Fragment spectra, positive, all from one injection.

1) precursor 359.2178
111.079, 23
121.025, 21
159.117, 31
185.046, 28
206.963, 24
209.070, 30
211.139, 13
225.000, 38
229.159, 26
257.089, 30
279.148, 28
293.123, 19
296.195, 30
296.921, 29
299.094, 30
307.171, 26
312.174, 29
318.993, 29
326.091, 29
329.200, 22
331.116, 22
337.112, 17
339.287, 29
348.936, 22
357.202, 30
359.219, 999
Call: Tentative composition C20H32NaO4+. This scan alone may not settle the call. Eluted at 7.2 min.

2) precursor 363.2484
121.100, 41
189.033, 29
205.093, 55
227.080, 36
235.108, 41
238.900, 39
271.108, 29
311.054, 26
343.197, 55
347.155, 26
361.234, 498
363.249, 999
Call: Tentative composition C20H36NaO4+. This scan alone may not settle the call. Eluted at 8.1 min.

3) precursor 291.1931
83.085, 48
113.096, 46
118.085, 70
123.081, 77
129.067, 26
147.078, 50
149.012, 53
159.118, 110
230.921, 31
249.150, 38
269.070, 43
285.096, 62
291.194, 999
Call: Tentative composition C18H27O3+. Possibly formed in the source. Eluted at 8.3 min.

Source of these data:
Sample origin: Citrus sinensis
Instrument: maXis 4G
Material: leaf
Extract: ethanol (100%)
Title: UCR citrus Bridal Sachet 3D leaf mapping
